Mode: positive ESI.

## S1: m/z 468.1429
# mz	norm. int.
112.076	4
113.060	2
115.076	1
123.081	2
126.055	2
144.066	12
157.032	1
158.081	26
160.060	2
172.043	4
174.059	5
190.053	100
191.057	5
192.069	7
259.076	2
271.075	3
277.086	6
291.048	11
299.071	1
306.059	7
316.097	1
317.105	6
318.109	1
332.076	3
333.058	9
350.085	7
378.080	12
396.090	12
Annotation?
Small ions: 158.081 C7H12NO3+, 144.066 C6H10NO3+. Retention 322 s.

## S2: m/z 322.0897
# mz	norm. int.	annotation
105.034	7	C7H5O+
111.081	1
215.086	1
230.097	12	C17H12N+
231.081	1
234.092	10	C16H12NO+
235.099	1
243.081	3
248.053	9	C16H10NS+
248.107	4
251.053	1
260.107	7	C18H14NO+
261.115	5
276.084	37	C18H14NS+
277.088	5
280.134	4
281.137	3
294.095	100	C18H16NOS+
295.098	11
304.079	67	C19H14NOS+
305.083	8
322.090	15	C19H16NO2S+ (precursor)
Annotation?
C19H16NO2S+; most likely C19H15NO2S as [M+H]+. No structure assigned. Retention 322 s.

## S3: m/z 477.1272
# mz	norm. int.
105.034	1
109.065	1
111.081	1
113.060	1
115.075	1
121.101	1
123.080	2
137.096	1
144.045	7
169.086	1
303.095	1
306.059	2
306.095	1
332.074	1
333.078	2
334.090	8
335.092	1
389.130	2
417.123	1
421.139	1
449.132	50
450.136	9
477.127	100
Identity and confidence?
Neutral losses: CO to 449.132. Formula candidates: C29H21N2O3S+, score 0.49. Retention 324 s.

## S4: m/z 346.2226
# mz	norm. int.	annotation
101.060	10	C5H9O2+
107.086	6	C8H11+
109.065	7	C7H9O+
109.101	5	C8H13+
111.044	5	C6H7O2+
111.080	9	C7H11O+
113.060	22	C6H9O2+
115.075	9	C6H11O2+
120.149	3
121.101	6	C9H13+
123.081	19	C8H11O+
125.060	4	C7H9O2+
132.102	26
135.081	4	C9H11O+
137.096	8	C9H13O+
139.060	3
139.075	4
139.112	4
144.045	100
145.048	6
151.076	4
157.086	5	C8H13O3+
169.086	10	C9H13O3+
181.122	3
215.045	15
269.070	4
305.135	3
346.224	4	C17H32NO6+ (precursor)
Identity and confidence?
Tentative composition C17H32NO6+. This spectrum alone may not be enough to confirm it. Retention 327 s.

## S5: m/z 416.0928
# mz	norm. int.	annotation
105.034	1
111.081	1
113.060	2
121.101	1
123.042	2
123.081	2
137.096	2
169.086	1
209.079	1
281.297	1
303.046	5	C17H12NaO2S+
331.040	14	C18H12NaO3S+
332.044	2
355.120	1
360.103	1
388.098	76	C21H19NNaO3S+
389.101	10
416.093	100	C22H19NNaO4S+ (precursor)
Identity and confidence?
Tentative composition C22H19NNaO4S+. This ion alone may not settle the call. Retention 327 s.

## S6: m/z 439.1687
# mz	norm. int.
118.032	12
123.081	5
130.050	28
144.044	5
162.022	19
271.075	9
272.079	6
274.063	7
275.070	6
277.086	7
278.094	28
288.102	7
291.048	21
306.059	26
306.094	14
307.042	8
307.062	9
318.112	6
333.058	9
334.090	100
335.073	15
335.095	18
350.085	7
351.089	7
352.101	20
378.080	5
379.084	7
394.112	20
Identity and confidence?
Neutral losses: C2H7N to 394.112. Formula candidates: C24H27N2O4S+, score 0.68. The first would be C24H26N2O4S as [M+H]+. Assuming C24H27N2O4S+: main product ions: 394.112 C22H20NO4S+, 352.101 C20H18NO3S+, 350.085 C20H16NO3S+, 335.073 C20H15O3S+, 334.090 C20H16NO2S+, 318.112 C20H16NO3+, 307.042 C18H11O3S+, 306.094 C19H16NOS+, 306.059 C18H12NO2S+, 291.048 C18H11O2S+, 288.102 C19H14NO2+, 277.086 C18H13O3+, 162.022 C5H8NO3S+, 144.044 C9H6NO+, 130.050 C5H8NO3+, 123.081 C8H11O+, 118.032 C4H8NOS+. Retention 327 s.

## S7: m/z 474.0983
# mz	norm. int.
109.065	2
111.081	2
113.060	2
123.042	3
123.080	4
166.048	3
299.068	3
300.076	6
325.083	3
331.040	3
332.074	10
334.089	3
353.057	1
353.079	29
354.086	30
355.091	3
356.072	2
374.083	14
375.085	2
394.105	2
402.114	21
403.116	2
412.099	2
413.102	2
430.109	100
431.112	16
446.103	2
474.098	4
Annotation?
Neutral losses: CO2 to 430.109. Formula candidates: C24H21NNaO6S+, score 0.23; C21H25KNO7S+, score 0.09. Retention 328 s.

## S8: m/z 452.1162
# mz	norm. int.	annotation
116.071	2
126.055	16	C6H8NO2+
144.066	100	C6H10NO3+
145.069	3
158.027	2
176.038	3
274.063	6
275.070	11	C18H11O3+
276.075	1
278.094	5
283.075	1
289.032	1
289.086	1
291.048	5	C18H11O2S+
302.094	2
306.058	3
306.095	2
307.043	10	C18H11O3S+
308.046	1
316.079	3
317.063	2
334.090	7	C20H16NO2S+
335.074	5	C20H15O3S+
335.095	1
360.069	2
378.080	4	C21H16NO4S+
434.106	2
Best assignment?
C24H22NO6S+; most likely C24H21NO6S as [M+H]+. No structure assigned. This scan alone may not settle the call. Retention 328 s.

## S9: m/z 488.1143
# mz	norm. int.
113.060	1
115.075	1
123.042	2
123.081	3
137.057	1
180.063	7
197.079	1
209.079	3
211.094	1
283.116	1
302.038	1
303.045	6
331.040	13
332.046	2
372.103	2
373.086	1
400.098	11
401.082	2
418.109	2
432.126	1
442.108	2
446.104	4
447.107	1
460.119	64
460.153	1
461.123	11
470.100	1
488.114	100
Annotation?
Neutral losses: CO to 460.119. Formula candidates: C25H23NNaO6S+, score 0.24. Retention 329 s.

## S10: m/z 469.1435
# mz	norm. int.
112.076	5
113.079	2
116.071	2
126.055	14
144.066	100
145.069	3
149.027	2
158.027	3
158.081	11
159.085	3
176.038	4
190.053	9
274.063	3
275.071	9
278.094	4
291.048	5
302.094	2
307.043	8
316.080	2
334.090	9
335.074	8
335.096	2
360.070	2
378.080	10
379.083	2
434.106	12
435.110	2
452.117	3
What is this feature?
Neutral losses: H2O + NH3 to 434.106, C3H9NO2 to 378.080. Small ions: 158.081 C7H12NO3+, 144.066 C6H10NO3+, 126.055 C6H8NO2+, 112.076 C6H10NO+. Formula candidates: C24H25N2O6S+, score 0.45. Retention 329 s.

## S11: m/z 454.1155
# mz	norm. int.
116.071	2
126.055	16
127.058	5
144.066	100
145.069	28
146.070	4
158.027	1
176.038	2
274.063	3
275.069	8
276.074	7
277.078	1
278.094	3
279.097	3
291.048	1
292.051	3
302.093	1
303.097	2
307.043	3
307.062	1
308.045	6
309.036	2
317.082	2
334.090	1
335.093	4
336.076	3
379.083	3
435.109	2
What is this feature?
Small ions: 144.066 C6H10NO3+, 126.055 C6H8NO2+. Retention 330 s.

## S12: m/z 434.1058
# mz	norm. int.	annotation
101.060	4
109.065	3
111.081	3
113.060	6	C6H9O2+
115.075	4
123.081	6	C8H11O+
126.055	100	C6H8NO2+
127.059	3
158.027	6	C6H8NO2S+
273.079	3
274.063	23	C18H10O3+•
275.071	33	C18H11O3+
276.076	4
278.095	5
283.076	5	C20H11O2+
288.102	4
289.032	4
291.047	6	C18H11O2S+
302.094	4
306.059	7	C18H12NO2S+
306.095	5	C19H16NOS+
307.043	17	C18H11O3S+
312.048	4
316.079	7	C20H14NOS+
317.063	3
321.058	3
334.090	16	C20H16NO2S+
335.074	7	C20H15O3S+
What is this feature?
Tentative composition C24H20NO5S+. This ion alone may not settle the call. Retention 330 s.

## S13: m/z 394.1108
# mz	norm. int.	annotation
113.060	11	C6H9O2+
115.075	9	C6H11O2+
118.032	28	C4H8NOS+
123.081	13	C8H11O+
273.079	14	C18H11NO2+•
274.063	31	C18H10O3+•
275.070	16	C18H11O3+
278.094	71	C18H14O3+•
279.047	7	C17H11O2S+
279.098	6
283.076	8	C20H11O2+
288.102	34	C19H14NO2+
289.032	10
291.048	96	C18H11O2S+
292.051	9
302.093	9
306.059	55	C18H12NO2S+
306.095	56	C19H16NOS+
307.043	45	C18H11O3S+
316.080	7	C20H14NOS+
318.113	8	C20H16NO3+
330.059	43	C20H12NO2S+
334.090	100	C20H16NO2S+
335.074	26	C20H15O3S+
335.096	30
348.160	10
352.100	20	C20H18NO3S+
394.110	9	C22H20NO4S+ (precursor)
Which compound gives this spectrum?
Tentative composition C22H20NO4S+. Retention 332 s.

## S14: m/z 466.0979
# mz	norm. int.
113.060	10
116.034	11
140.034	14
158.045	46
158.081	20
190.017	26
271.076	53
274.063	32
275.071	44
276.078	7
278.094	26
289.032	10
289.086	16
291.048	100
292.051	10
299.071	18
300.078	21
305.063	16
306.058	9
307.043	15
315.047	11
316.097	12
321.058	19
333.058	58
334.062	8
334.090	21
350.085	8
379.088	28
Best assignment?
Small ions: 158.081 C7H12NO3+, 158.045 C6H8NO4+, 140.034 C6H6NO3+, 116.034 C4H6NO3+, 113.060 C6H9O2+. Formula candidates: C21H24NO7S2+, score 0.18. Retention 338 s.

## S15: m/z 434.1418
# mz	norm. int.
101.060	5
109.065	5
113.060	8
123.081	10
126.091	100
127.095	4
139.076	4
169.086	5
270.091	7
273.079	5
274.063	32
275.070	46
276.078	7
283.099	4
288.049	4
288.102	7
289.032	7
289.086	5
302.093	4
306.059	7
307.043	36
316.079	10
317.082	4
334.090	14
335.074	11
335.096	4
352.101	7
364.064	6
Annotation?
Formula candidates: C25H24NO4S+, score 0.68. The first would be C25H23NO4S as [M+H]+. Assuming C25H24NO4S+: peaks explained: 364.064 C20H14NO4S+, 352.101 C20H18NO3S+, 335.074 C20H15O3S+, 334.090 C20H16NO2S+, 316.079 C20H14NOS+, 307.043 C18H11O3S+, 306.059 C18H12NO2S+, 289.086 C19H13O3+, 288.102 C19H14NO2+, 288.049 C18H10NOS+, 275.070 C18H11O3+, 270.091 C19H12NO+, 169.086 C9H13O3+, 139.076 C8H11O2+, 126.091 C7H12NO+, 123.081 C8H11O+, 113.060 C6H9O2+, 109.065 C7H9O+, 101.060 C5H9O2+. Retention 339 s.

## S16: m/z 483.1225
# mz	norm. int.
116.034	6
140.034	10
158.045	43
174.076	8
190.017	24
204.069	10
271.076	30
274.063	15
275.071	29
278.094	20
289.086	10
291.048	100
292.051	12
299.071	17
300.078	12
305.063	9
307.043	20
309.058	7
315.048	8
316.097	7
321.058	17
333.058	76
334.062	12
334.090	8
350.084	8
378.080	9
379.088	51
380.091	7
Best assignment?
Formula candidates: C24H23N2O7S+, score 0.60. The first would be C24H22N2O7S as [M+H]+. Assuming C24H23N2O7S+: fragment formulas: 378.080 C21H16NO4S+, 350.084 C20H16NO3S+, 334.090 C20H16NO2S+, 333.058 C20H13O3S+, 321.058 C19H13O3S+, 316.097 C20H14NO3+, 315.048 C20H11O2S+, 309.058 C18H13O3S+, 307.043 C18H11O3S+, 305.063 C19H13O2S+, 291.048 C18H11O2S+, 204.069 C8H14NO3S+, 190.017 C6H8NO4S+, 174.076 C7H12NO4+, 158.045 C6H8NO4+, 140.034 C6H6NO3+, 116.034 C4H6NO3+. Retention 339 s.

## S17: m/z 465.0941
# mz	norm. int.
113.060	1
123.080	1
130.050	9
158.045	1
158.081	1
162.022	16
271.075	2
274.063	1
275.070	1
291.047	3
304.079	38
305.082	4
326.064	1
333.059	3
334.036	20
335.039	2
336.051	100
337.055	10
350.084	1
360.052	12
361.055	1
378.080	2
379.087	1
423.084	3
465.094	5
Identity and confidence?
Neutral losses: C5H7NO3 to 336.051. Small ions: 130.050 C5H8NO3+. Formula candidates: C18H22N2NaO9S+, score 0.12. Retention 343 s.

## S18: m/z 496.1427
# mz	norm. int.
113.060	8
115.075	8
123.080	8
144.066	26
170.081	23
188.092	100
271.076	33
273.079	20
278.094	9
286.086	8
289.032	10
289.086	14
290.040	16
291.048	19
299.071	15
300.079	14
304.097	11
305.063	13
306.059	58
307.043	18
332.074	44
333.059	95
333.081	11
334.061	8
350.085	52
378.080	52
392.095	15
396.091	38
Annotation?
Neutral losses: C6H10O4 to 350.085. Formula candidates: C26H26NO7S+, score 0.82. The first would be C26H25NO7S as [M+H]+. Assuming C26H26NO7S+: assigned ions: 396.091 C21H18NO5S+, 392.095 C22H18NO4S+, 378.080 C21H16NO4S+, 350.085 C20H16NO3S+, 333.059 C20H13O3S+, 332.074 C20H14NO2S+, 307.043 C18H11O3S+, 306.059 C18H12NO2S+, 305.063 C19H13O2S+, 304.097 C19H14NO3+, 299.071 C20H11O3+, 291.048 C18H11O2S+, 289.086 C19H13O3+, 286.086 C19H12NO2+, 271.076 C19H11O2+, 188.092 C8H14NO4+, 170.081 C8H12NO3+, 144.066 C6H10NO3+, 123.080 C8H11O+, 115.075 C6H11O2+, 113.060 C6H9O2+. Retention 344 s.

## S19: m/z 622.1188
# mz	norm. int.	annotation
113.060	2
114.055	2
115.075	2
123.081	3
273.039	10	C14H9O6+
275.055	2
435.072	12	C23H15O9+
437.086	3
447.072	22	C24H15O9+
453.083	4	C23H17O10+
463.066	54	C24H15O10+
464.069	7
465.082	10	C24H17O10+
480.094	2
481.077	14	C24H17O11+
491.063	2
493.077	8	C25H17O11+
548.119	3
558.103	3
560.119	3
570.104	37
576.114	20	C29H22NO12+
577.115	5
586.099	64	C30H20NO12+
587.102	12
588.115	100
604.109	60	C30H22NO13+
605.113	11
What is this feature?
C30H24NO14+; most likely C30H23NO14 as [M+H]+. No structure assigned. Retention 347 s.

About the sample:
Source: Streptomyces sp.
Instrument: Q Exactive
This injection: material: culture extract; medium: ISP-2 agar; extract: methanol; method: C18 reversed phase, positive mode DDA, Q Exactive; time: 14 days
Dataset: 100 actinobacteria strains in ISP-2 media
